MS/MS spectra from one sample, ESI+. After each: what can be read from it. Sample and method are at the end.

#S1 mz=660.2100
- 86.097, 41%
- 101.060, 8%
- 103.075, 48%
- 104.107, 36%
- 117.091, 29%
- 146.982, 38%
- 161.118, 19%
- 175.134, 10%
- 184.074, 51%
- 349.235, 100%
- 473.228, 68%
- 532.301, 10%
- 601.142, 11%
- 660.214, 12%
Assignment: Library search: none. No formula scored well. Fragments with one fitting formula: 161.118 C8H17O3+, 117.091 C6H13O2+, 104.107 C5H14NO+, 103.075 C5H11O2+, 101.060 C5H9O2+, 86.097 C5H12N+. Retention time: 9.1 min.

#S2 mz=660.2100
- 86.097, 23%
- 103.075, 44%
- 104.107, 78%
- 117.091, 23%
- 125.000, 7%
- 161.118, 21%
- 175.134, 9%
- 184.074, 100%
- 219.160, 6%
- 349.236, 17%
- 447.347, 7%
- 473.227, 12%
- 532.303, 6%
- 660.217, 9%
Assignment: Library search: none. No formula scored well. Fragments with one fitting formula: 161.118 C8H17O3+, 117.091 C6H13O2+, 104.107 C5H14NO+, 103.075 C5H11O2+, 86.097 C5H12N+. Retention time: 9.1 min.

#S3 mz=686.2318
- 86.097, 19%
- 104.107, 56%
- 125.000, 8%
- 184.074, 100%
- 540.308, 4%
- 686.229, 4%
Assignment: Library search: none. No formula scored well. Fragments with one fitting formula: 104.107 C5H14NO+, 86.097 C5H12N+. Retention time: 9.2 min.

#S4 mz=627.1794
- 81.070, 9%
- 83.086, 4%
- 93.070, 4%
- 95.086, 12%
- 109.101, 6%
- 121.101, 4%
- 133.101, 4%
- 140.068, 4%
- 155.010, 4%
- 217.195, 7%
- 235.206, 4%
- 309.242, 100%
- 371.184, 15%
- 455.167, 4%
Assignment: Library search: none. Tentative formulas, best first: C23H36N2O16P+ (93% of fragment height). Fragments with one fitting formula: 109.101 C8H13+, 95.086 C7H11+, 81.070 C6H9+. Retention time: 9.2 min.

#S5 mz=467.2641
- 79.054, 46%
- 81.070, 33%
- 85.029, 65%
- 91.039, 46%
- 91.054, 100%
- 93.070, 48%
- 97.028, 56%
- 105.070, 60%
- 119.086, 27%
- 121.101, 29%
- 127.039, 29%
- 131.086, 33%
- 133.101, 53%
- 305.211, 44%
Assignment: Probably MGMG 16:4, C25H40O9, as [M+H-H2O]+. Retention time: 9.2 min.

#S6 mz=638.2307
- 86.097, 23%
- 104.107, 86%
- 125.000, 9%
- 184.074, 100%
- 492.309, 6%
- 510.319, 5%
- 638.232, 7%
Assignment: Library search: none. No formula scored well. Fragments with one fitting formula: 104.107 C5H14NO+, 86.097 C5H12N+. Retention time: 9.2 min.

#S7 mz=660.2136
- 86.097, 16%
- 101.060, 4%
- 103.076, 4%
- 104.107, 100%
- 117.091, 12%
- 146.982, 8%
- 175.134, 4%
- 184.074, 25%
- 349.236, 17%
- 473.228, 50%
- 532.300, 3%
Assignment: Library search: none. No formula scored well. Fragments with one fitting formula: 117.091 C6H13O2+, 104.107 C5H14NO+, 86.097 C5H12N+. Retention time: 9.3 min.

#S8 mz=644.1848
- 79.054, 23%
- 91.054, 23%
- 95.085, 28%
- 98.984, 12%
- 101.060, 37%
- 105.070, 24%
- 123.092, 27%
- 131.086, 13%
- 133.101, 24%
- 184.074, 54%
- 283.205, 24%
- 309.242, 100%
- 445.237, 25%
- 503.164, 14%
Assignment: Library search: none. No formula scored well. Losses from the precursor: C2H8NO4P to 503.164. Fragments with one fitting formula: 133.101 C10H13+, 131.086 C10H11+, 123.092 C7H11N2+, 105.070 C8H9+, 101.060 C5H9O2+, 95.085 C7H11+, 91.054 C7H7+, 79.054 C6H7+. Retention time: 9.3 min.

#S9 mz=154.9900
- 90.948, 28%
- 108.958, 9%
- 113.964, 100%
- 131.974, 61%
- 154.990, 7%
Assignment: Reads as inorganic or metal-containing ion. Retention time: 9.4 min.

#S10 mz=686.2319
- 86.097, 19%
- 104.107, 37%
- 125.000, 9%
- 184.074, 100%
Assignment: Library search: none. No formula scored well. Fragments with one fitting formula: 104.107 C5H14NO+, 86.097 C5H12N+. Retention time: 9.4 min.

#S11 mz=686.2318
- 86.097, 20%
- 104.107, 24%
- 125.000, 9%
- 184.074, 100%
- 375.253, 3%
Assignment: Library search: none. No formula scored well. Fragments with one fitting formula: 104.107 C5H14NO+, 86.097 C5H12N+. Retention time: 9.5 min.

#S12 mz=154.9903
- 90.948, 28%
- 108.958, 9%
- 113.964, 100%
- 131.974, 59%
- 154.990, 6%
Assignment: Reads as iron adduct ion (FeC4H7N2O+). Retention time: 9.5 min.

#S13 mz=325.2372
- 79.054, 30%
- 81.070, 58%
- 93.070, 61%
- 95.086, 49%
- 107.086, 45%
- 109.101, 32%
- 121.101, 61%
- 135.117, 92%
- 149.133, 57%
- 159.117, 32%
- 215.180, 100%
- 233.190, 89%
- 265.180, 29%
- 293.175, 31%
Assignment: Probably MG 16:3, C19H32O4, as [M+H]+. Retention time: 9.5 min.

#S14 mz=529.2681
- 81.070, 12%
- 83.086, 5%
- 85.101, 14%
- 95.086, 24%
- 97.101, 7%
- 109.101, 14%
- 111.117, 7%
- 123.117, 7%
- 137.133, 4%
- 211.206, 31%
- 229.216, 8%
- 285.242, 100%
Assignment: Probably SQMG 14:0, C23H44O11S, as [M+H]+. Retention time: 9.6 min.

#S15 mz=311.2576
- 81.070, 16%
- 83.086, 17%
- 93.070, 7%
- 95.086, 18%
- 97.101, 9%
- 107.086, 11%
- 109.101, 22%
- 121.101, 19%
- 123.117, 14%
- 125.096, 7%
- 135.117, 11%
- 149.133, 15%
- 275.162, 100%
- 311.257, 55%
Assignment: Tentative composition C19H35O3+. Retention time: 9.6 min.

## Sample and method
Source: Pseudo-nitzschia multiseries
Instrument: Q-Exactive
Preparation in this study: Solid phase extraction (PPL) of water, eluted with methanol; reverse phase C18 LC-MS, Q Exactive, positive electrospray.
Material: culture dissolved organic matter
Extract: unfiltered
Data set: Pseudonitzschia Metabolomes
Tags: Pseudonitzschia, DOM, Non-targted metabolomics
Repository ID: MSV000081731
